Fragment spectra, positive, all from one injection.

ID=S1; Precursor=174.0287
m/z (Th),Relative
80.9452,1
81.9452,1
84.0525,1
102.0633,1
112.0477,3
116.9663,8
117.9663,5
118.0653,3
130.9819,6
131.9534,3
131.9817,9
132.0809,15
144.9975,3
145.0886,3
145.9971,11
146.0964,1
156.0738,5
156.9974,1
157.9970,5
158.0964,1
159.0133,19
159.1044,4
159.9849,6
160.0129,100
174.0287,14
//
Precursor loses C2H4 to 145.9971. tR 822 s.

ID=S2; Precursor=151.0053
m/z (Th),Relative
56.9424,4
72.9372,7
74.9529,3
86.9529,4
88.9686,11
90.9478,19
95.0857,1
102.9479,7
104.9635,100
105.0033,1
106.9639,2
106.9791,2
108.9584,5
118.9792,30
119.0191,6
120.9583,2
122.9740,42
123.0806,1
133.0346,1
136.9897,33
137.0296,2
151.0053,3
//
Reads as inorganic or metal-containing ion. (p = 0.80). tR 822 s.

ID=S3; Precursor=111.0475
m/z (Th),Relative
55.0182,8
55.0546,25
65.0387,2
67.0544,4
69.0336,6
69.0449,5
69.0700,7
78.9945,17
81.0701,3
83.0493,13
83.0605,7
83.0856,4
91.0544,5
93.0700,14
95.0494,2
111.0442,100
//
No confident match or formula. tR 825 s.

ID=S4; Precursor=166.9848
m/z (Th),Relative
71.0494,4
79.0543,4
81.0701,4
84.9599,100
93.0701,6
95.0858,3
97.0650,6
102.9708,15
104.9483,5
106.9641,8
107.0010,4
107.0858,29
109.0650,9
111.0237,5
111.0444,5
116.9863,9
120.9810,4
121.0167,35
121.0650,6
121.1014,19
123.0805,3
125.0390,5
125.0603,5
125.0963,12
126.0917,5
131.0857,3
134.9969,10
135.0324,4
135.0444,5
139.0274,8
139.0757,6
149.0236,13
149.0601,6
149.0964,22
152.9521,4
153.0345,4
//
No annotation. tR 823 s.

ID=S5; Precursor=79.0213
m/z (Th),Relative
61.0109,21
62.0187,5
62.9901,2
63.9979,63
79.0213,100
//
Dimethyl sulfoxide, C[S+](C)[O-]; C2H6OS, [M+H]+. No standard was run. (p = 0.90). tR 828 s.
Fragment ions: 61.0109: C2H5S+ | 79.0213: precursor
Ranked candidates for C2H6OS [M+H]+: Dimethyl sulfoxide, C[S+](C)[O-] (0.90) | not listed (0.10)

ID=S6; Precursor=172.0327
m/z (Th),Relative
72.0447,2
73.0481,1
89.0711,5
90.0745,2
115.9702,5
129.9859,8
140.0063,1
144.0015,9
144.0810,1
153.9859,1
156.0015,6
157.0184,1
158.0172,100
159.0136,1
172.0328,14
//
Reads as metal adduct ion. (p = 0.56). tR 830 s.

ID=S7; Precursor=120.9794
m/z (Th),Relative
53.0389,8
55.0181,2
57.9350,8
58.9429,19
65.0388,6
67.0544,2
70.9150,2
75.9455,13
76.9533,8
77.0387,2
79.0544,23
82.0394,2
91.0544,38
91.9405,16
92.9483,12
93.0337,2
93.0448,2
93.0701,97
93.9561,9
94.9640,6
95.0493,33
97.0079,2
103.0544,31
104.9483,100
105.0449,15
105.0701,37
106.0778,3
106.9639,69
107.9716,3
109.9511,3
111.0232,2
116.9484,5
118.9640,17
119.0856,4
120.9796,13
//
Reads as nickel adduct ion (NiC2H7O2+). (p = 0.88). tR 827 s.

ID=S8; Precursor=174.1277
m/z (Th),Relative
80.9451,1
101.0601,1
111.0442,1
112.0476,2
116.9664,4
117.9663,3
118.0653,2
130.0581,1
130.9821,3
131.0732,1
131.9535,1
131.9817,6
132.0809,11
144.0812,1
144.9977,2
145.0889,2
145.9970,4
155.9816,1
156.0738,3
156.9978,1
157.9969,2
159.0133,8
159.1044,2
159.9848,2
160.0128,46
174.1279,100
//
Ion formula C12H16N+; adduct and structure open. A better scan would help confirm this. tR 835 s.

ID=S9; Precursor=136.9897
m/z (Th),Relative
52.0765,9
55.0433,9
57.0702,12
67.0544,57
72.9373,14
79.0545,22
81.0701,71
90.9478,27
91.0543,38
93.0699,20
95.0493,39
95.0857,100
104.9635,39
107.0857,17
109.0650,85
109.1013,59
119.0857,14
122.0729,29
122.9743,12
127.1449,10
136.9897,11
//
Reads as iron adduct ion (FeC2H9O3+). A better scan would help confirm this. (p = 0.95). tR 826 s.

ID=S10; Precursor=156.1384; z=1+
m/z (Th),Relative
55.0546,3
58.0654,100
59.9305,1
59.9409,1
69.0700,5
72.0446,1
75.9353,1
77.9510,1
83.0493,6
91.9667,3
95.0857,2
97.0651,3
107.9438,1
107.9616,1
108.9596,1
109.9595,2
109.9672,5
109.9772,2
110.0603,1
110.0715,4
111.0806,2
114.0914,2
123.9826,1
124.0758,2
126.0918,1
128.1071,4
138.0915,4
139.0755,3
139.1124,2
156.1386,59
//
Tentatively Triacetonamine, CC1(C)CC(=O)CC(C)(C)N1 or a related isomer (C9H17NO, [M+H]+). (p = 0.66). tR 827 s.
Fragment ions: 58.0654: C3H8N+ | 69.0700: C5H9+ | 83.0493: C5H7O+ | 156.1386: precursor
Ranked candidates for C9H17NO [M+H]+: Triacetonamine, CC1(C)CC(=O)CC(C)(C)N1 (0.44) | not listed (0.56)

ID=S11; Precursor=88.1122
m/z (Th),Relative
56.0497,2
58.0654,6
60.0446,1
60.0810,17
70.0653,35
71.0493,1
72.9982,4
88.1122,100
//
Likely formula C5H13N ([M+H]+, ion C5H14N+). tR 835 s.

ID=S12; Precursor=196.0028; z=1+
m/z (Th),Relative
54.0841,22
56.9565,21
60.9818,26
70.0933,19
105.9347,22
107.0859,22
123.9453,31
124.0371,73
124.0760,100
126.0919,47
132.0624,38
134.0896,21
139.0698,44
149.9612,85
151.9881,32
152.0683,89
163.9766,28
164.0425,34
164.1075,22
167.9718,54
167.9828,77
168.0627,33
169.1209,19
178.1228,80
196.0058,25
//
Reads as iron adduct ion (FeC4H12O5+). A better scan would help confirm this. (p = 0.95). tR 834 s.

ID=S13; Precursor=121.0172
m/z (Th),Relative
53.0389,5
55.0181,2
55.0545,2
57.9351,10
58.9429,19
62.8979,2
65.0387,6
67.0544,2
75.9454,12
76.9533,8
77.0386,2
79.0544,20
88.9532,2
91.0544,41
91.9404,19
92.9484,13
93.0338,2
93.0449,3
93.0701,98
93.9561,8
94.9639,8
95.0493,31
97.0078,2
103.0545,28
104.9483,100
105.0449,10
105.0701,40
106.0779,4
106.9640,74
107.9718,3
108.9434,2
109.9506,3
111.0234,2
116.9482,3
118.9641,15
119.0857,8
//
Unknown. tR 828 s.

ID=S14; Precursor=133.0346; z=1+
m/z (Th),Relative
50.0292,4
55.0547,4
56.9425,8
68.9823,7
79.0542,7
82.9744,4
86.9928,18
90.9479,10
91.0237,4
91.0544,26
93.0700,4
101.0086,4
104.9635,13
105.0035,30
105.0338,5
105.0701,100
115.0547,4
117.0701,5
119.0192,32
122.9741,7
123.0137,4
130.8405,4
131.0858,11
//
Reads as magnesium adduct ion (MgC3H9O4+). A better scan would help confirm this. (p = 0.71). tR 824 s.

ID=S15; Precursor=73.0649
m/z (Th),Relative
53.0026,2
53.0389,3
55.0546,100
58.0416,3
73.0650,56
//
Likely formula C4H8O ([M+H]+, ion C4H9O+). Likely class: Organooxygen compounds. (p = 0.95). tR 830 s.
Fragment ions: 55.0546: C4H7+ | 73.0650: precursor
Ranked candidates for C4H8O [M+H]+: Butanone, CCC(C)=O (0.47) | 2-methylpropanal, CC(C)C=O (0.11) | not listed (0.42)

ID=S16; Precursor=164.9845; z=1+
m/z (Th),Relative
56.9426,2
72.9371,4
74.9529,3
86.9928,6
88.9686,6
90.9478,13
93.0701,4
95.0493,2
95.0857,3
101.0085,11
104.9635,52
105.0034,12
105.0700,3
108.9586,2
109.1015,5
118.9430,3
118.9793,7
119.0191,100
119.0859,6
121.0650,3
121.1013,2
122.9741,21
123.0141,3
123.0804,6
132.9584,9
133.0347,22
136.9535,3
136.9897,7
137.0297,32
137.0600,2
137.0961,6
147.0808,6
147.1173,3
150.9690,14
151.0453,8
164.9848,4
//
Reads as iron adduct ion (FeC3H9O4+). A better scan would help confirm this. (p = 0.95). tR 835 s.

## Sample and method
Mass spectrometer: Q Exactive HF
Preparation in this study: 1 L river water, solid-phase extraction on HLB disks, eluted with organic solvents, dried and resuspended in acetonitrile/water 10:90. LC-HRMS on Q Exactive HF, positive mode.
Method: LC-HRMS Q Exactive HF, positive mode
Setting: river, Luxembourg monitoring
Extract: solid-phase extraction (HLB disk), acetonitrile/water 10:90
Material: river surface water
Dataset: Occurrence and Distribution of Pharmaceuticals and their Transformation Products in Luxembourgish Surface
